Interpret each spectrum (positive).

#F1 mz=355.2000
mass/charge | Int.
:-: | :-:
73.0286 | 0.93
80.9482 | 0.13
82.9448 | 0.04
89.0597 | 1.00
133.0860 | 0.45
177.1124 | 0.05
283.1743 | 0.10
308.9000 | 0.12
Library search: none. Formula candidates: C17H33NaO4P+ (score 0.20, explains 68%). Small ions: 133.0860 C6H13O3+, 89.0597 C4H9O2+, 73.0286 C3H5O2+. Commonly read as 133.0860 (polyethylene glycol unit), 89.0597 (polyethylene glycol unit), though other structures fit. Eluted at 8.4 min.

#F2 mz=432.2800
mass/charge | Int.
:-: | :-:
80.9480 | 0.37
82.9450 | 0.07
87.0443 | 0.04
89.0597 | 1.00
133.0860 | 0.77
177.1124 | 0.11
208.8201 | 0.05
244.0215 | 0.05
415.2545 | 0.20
Likely Nonaethylene glycol, OCCOCCOCCOCCOCCOCCOCCOCCOCCO (C18H38O10, [M+NH4]+). Eluted at 8.4 min.
Structure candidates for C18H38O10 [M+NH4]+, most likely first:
Nonaethylene glycol, OCCOCCOCCOCCOCCOCCOCCOCCOCCO 0.86
none of these 0.14
Fragment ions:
87.0443: C4H7O2+
89.0597: C4H9O2+ (*CCOCCO)
133.0860: C6H13O3+ (*CCOCCOCCO)
177.1124: C8H17O4+ (*CCOCCOCCOCCO)
415.2545: C18H39O10+ (loss of NH3)

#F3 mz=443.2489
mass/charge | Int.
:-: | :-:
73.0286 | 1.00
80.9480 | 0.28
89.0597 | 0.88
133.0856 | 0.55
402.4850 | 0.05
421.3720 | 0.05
C19H39O11+; most likely C19H38O11 as [M+H]+. No structure assigned. Eluted at 8.4 min.
Structure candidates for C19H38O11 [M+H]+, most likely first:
O=COCCOCCOCCOCCOCCOCCOCCOCCOCCO (in silico) 0.17
O=C(O)CCOCCOCCOCCOCCOCCOCCOCCOCCO 0.05
none of these 0.78
Fragment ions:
73.0286: C3H5O2+
89.0597: C4H9O2+
133.0856: C6H13O3+

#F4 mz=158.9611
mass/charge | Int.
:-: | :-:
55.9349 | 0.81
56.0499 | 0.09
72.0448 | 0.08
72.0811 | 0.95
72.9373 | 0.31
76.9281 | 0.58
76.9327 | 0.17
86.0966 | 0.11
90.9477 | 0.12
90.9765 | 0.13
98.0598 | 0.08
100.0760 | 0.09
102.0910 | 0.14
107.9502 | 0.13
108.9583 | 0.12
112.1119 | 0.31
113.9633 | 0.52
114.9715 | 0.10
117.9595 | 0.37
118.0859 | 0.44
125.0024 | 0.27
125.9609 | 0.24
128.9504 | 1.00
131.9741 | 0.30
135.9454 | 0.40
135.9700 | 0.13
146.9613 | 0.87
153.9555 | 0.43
Likely inorganic or metal-containing ion. Eluted at 8.4 min.

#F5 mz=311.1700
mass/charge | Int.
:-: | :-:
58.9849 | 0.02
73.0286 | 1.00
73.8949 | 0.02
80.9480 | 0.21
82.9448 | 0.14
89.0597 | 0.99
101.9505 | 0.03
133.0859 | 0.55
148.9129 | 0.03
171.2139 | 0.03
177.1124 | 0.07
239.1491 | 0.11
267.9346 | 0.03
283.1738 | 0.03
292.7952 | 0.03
Likely O=COCCOCCOCCOCCOCCOCCO (C13H26O8, [M+H]+). Eluted at 8.4 min.
Structure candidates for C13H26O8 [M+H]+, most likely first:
O=COCCOCCOCCOCCOCCOCCO 0.70
O=C(O)CCOCCOCCOCCOCCOCCO 0.03
none of these 0.27
Fragment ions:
73.0286: C3H5O2+
89.0597: C4H9O2+ (*CCOCCO)
133.0859: C6H13O3+ (*CCOCCOCCO)
177.1124: C8H17O4+ (*CCOCCOCCOCCO)
239.1491: C10H23O6+ (loss of C3H4O2)

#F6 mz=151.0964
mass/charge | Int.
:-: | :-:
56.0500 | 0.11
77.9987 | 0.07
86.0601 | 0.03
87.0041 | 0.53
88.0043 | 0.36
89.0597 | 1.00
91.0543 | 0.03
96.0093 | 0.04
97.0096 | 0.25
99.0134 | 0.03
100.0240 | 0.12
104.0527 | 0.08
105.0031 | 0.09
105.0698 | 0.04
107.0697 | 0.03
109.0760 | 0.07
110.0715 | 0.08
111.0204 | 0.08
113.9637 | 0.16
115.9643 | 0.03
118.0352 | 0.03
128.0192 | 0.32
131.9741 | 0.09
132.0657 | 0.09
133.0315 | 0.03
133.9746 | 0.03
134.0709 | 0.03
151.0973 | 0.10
Tentatively Triethylene glycol, OCCOCCOCCO or a related isomer (C6H14O4, [M+H]+). Some main peaks are unassigned, so the spectrum may be mixed. Eluted at 8.4 min.

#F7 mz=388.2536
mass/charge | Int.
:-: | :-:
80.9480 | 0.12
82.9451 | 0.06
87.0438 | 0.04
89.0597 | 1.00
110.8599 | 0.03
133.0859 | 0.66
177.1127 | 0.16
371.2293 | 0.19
Likely Octaethylene glycol, OCCOCCOCCOCCOCCOCCOCCOCCO (C16H34O9, [M+NH4]+). Eluted at 8.4 min.
Structure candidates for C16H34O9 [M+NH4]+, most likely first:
Octaethylene glycol, OCCOCCOCCOCCOCCOCCOCCOCCO 0.89
none of these 0.11
Fragment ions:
89.0597: C4H9O2+ (*CCOCCO)
133.0859: C6H13O3+ (*CCOCCOCCO)
177.1127: C8H17O4+ (*CCOCCOCCOCCO)

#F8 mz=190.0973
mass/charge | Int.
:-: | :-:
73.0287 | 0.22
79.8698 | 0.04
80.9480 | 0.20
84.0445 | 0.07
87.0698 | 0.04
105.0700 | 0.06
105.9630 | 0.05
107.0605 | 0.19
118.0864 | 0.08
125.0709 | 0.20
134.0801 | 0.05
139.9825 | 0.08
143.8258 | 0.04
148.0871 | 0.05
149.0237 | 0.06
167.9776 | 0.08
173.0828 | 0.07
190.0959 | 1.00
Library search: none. Formula: undetermined. Losses from the precursor: C2H2O to 148.0871. Small ions: 148.0871 C8H10N3+, 107.0605 C6H7N2+, 105.0700 C8H9+, 84.0445 C4H6NO+. Commonly read as 84.0445 (glutamate or glutamine fragment), though other structures fit. Eluted at 8.4 min.

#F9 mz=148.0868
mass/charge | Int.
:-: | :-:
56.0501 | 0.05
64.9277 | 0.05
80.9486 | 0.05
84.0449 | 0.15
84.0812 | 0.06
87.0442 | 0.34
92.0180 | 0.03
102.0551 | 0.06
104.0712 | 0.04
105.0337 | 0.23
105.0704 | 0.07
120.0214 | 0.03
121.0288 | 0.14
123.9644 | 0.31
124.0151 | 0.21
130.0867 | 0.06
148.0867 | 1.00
Ion formula probably C8H10N3+. This spectrum alone may not be enough to confirm it. Some main peaks are unassigned, so the spectrum may be mixed. Eluted at 8.5 min.

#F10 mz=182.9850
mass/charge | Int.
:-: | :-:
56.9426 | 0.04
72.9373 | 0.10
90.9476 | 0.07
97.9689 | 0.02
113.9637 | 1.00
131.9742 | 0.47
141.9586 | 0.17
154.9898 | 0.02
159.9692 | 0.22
Likely inorganic or metal-containing ion. Eluted at 8.5 min.

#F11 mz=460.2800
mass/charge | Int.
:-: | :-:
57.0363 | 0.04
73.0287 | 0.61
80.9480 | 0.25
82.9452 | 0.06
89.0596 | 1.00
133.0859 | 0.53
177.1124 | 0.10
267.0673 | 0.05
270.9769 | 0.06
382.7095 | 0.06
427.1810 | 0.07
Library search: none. Formula candidates: C25H38N3O5+ (score 0.44, explains 60%); C21H44NNaO6P+ (score 0.14, explains 60%). Small ions: 133.0859 C6H13O3+, 89.0596 C4H9O2+, 73.0287 C3H5O2+. Commonly read as 133.0859 (polyethylene glycol unit), 89.0596 (polyethylene glycol unit), though other structures fit. Eluted at 8.5 min.

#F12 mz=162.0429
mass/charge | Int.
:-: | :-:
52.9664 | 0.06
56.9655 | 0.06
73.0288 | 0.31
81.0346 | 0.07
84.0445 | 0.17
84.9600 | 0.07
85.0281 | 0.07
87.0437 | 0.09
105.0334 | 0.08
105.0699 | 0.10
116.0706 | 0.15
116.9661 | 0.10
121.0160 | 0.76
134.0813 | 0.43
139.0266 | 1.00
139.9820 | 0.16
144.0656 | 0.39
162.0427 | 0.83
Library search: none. Formula: undetermined. Small ions: 87.0437 C4H7O2+, 85.0281 C4H5O2+, 84.0445 C4H6NO+. Commonly read as 84.0445 (glutamate or glutamine fragment), though other structures fit. Eluted at 8.5 min.

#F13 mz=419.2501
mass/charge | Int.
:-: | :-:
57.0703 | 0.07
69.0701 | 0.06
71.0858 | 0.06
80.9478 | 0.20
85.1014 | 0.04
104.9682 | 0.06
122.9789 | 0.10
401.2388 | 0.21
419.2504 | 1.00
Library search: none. Formula: undetermined. Small ions: 85.1014 C6H13+, 71.0858 C5H11+, 69.0701 C5H9+, 57.0703 C4H9+. Eluted at 8.5 min.

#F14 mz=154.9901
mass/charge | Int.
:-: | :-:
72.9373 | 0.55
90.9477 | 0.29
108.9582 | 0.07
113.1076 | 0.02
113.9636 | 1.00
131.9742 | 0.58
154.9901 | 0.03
Likely inorganic or metal-containing ion. Eluted at 8.5 min.

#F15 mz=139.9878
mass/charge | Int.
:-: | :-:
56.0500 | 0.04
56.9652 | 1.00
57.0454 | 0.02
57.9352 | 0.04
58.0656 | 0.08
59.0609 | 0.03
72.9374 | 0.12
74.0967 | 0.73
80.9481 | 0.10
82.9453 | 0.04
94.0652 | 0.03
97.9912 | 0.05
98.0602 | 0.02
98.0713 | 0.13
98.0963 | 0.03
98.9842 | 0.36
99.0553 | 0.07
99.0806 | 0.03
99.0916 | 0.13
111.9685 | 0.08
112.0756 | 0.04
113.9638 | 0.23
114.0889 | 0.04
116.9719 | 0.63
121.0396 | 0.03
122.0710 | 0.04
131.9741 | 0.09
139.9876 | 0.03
Likely inorganic or metal-containing ion. Eluted at 8.5 min.

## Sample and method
MS platform: Q Exactive
Method: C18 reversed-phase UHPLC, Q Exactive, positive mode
Run type: blank
Project: EMP 500 Metabolomics
MassIVE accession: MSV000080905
